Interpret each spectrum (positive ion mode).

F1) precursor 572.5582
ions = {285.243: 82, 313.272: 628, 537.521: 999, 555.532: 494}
Best ion formula, uncertain: C35H74NO4+. RT = 8.4 min.
Peak assignments: m/z 285.243 C17H33O3+; m/z 313.272 C19H37O3+; m/z 537.521 C35H69O3+ (H2O + NH3 lost); m/z 555.532 C35H71O4+ (NH3 lost)

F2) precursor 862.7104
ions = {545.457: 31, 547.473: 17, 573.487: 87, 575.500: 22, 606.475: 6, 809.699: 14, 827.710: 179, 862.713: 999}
The ion is C50H97NNaO8+. Another ion of the same compound would help confirm this. RT = 8.8 min

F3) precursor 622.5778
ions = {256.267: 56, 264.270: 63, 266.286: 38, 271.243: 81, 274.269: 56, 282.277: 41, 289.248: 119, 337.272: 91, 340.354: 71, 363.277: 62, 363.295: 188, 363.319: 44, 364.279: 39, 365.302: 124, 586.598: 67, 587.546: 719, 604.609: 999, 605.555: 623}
The ion is C39H76NO4+. This scan alone may not settle the call. RT = 8.3 min

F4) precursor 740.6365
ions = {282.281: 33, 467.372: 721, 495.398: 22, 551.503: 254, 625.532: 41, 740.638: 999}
Best ion formula, uncertain: C44H86NO7+. RT = 8.4 min.
Peak assignments: m/z 282.281 C18H36NO+; m/z 467.372 C28H51O5+; m/z 551.503 C35H67O4+; m/z 740.638 C44H86NO7+ (precursor)

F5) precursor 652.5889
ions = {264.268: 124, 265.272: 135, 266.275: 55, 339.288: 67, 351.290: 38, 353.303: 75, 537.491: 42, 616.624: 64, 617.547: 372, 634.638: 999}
The ion is C40H78NO5+. This scan alone may not settle the call. RT = 8.3 min

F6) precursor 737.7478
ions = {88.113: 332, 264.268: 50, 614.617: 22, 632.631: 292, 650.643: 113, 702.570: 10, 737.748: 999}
Candidate ion formulas, none certain: C47H97N2O3+ (56% of fragment height). Fragments with one fitting formula: 88.113 C5H14N+. RT = 8.8 min

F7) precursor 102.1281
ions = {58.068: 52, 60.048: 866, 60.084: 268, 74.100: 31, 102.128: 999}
Best ion formula, uncertain: C6H16N+. Some main peaks are unassigned, so the spectrum may be mixed. RT = 8.3 min

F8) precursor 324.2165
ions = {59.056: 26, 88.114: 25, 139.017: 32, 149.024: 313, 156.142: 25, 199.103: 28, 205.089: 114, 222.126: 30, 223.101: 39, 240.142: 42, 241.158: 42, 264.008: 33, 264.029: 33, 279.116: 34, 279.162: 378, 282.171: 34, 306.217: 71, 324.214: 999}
Best ion formula, uncertain: C18H30NO4+. This scan alone may not settle the call. RT = 8.7 min

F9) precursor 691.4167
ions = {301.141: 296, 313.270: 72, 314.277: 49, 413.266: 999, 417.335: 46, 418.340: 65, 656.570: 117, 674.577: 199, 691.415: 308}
C40H60NaO8+; most likely C40H60O8 as [M+Na]+. No structure assigned. RT = 8.3 min.
Ranked candidates for C40H60O8 [M+Na]+: CCC(C)C(=O)c1c(O)c(CC=C(C)C)c(O)c(C(CCCCC(C)C)c2c(O)c(CC=C(C)C)c(O)c(C(O)C(C)CC)c2O)c1O (in silico), p=18%; not listed, p=82%
Peak assignments: m/z 301.141 C16H22NaO4+; m/z 691.415 C40H60NaO8+ (precursor)

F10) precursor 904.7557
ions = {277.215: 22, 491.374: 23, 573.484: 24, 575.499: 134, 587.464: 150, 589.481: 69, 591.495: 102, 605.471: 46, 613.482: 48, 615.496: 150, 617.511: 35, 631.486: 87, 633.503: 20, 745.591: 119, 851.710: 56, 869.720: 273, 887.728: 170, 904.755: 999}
Best ion formula, uncertain: C55H102NO8+. RT = 8.4 min.
Peak assignments: m/z 277.215 C18H29O2+; m/z 491.374 C30H51O5+; m/z 573.484 C37H65O4+; m/z 575.499 C37H67O4+; m/z 587.464 C37H63O5+; m/z 589.481 C37H65O5+; m/z 591.495 C37H67O5+; m/z 615.496 C39H67O5+; m/z 617.511 C39H69O5+; m/z 851.710 C55H95O6+ (2 H2O + NH3 lost); m/z 869.720 C55H97O7+ (H2O + NH3 lost); m/z 887.728 C55H99O8+ (NH3 lost); m/z 904.755 C55H102NO8+ (precursor)

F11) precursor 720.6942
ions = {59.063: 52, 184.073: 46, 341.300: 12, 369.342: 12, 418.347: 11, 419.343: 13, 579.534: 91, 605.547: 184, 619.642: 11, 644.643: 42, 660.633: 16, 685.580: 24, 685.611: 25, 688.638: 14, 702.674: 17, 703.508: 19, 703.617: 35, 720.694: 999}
Candidate ion formulas, none certain: C45H90N3O3+ (42% of fragment height). RT = 8.7 min

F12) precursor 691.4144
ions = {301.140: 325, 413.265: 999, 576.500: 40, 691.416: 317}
Best ion formula, uncertain: C40H60NaO8+. This scan alone may not settle the call. RT = 8.9 min.
Peak assignments: m/z 301.140 C16H22NaO4+; m/z 691.416 C40H60NaO8+ (precursor)

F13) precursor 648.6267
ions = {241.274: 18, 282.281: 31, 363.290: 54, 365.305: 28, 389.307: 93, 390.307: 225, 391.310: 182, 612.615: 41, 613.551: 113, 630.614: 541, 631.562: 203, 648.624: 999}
C42H82NO3+; most likely C42H81NO3 as [M+H]+. No structure assigned. RT = 8.3 min

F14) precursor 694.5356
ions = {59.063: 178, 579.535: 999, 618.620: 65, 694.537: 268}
Best ion formula, uncertain: C37H77NO8P+. This scan alone may not settle the call. RT = 8.7 min

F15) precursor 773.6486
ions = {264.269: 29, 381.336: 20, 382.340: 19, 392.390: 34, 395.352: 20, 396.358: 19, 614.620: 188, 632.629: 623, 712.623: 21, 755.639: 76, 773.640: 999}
Precursor loses H2O to 755.639, C2H8NO4P to 632.629. RT = 8.3 min

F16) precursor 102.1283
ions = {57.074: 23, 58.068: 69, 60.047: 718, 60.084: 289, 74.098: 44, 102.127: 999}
Best ion formula, uncertain: C6H16N+. Possibly formed in the source. RT = 8.7 min

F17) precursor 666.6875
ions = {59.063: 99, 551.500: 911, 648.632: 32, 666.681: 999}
Likely inorganic or metal-containing ion. This scan alone may not settle the call. RT = 8.9 min

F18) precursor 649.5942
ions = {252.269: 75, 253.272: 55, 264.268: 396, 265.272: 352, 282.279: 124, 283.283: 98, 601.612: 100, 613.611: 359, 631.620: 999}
Best ion formula, uncertain: C41H78NO4+. What was isolated is the M+1 isotope of that ion. RT = 8.4 min

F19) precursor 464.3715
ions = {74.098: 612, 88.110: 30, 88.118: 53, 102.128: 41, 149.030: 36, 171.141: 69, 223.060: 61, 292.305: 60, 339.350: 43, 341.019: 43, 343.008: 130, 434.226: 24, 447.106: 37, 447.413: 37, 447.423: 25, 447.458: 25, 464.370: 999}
Best ion formula, uncertain: C28H50NO4+. This scan alone may not settle the call. RT = 8.7 min

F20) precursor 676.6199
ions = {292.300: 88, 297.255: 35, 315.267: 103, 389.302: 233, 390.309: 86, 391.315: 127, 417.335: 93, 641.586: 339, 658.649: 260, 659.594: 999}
Best ion formula, uncertain: C43H82NO4+. RT = 8.8 min.
Peak assignments: m/z 292.300 C20H38N+; m/z 315.267 C22H35O+; m/z 641.586 C43H77O3+ (H2O + NH3 lost); m/z 659.594 C43H79O4+ (NH3 lost)

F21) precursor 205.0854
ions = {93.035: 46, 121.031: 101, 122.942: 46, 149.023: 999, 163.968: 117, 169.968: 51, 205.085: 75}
[M+H-H2O]+ of C12H14O4; probably Monobutyl phthalate, CCCCOC(=O)c1ccccc1C(=O)O or a near isomer. Likely class: Benzene and substituted derivatives. RT = 8.3 min.
Ranked candidates for C12H14O4 [M+H-H2O]+: Monobutyl phthalate, CCCCOC(=O)c1ccccc1C(=O)O, p=40%; not listed, p=60%
Peak assignments: m/z 93.035 C6H5O+; m/z 149.023 C8H5O3+ (C4H8 lost); m/z 205.085 C12H13O3+ (precursor)

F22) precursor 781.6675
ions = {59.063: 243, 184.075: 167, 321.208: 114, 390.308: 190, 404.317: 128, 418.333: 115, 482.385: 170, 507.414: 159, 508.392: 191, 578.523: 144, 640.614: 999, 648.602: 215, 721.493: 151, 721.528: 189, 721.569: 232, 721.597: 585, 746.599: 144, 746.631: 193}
Best ion formula, uncertain: C46H89N2O7+. Another ion of the same compound would help confirm this. RT = 8.4 min.
Peak assignments: m/z 184.075 C12H10NO+; m/z 404.317 C25H42NO3+; m/z 418.333 C26H44NO3+; m/z 482.385 C28H52NO5+; m/z 507.414 C30H55N2O4+; m/z 721.597 C44H81O7+ (C2H8N2 lost); m/z 746.631 C46H84NO6+ (H2O + NH3 lost)

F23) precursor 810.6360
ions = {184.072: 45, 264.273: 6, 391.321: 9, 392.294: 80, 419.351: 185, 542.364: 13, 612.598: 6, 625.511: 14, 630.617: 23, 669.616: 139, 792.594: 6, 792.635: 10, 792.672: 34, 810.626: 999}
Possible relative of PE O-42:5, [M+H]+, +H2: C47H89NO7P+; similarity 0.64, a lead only. Precursor loses C2H8NO4P to 669.616. RT = 8.3 min

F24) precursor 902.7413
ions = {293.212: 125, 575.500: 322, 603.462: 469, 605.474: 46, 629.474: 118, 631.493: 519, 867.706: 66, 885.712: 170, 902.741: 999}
Best ion formula, uncertain: C55H100NO8+. RT = 8.7 min.
Peak assignments: m/z 293.212 C18H29O3+; m/z 575.500 C37H67O4+; m/z 603.462 C37H63O6+; m/z 605.474 C37H65O6+; m/z 629.474 C39H65O6+; m/z 631.493 C39H67O6+; m/z 867.706 C55H95O7+ (H2O + NH3 lost); m/z 885.712 C55H97O8+ (NH3 lost); m/z 902.741 C55H100NO8+ (precursor)

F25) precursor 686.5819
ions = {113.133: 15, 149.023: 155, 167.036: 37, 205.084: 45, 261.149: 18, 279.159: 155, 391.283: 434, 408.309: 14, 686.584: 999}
Probably Cer 42:2;O2, C42H81NO3, as [M+K]+. Another ion of the same compound would help confirm this. RT = 8.5 min

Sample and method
Species: Mus musculus
Method: QTOF positive mode
Material: macrophages
Genotype: wild type
Dataset: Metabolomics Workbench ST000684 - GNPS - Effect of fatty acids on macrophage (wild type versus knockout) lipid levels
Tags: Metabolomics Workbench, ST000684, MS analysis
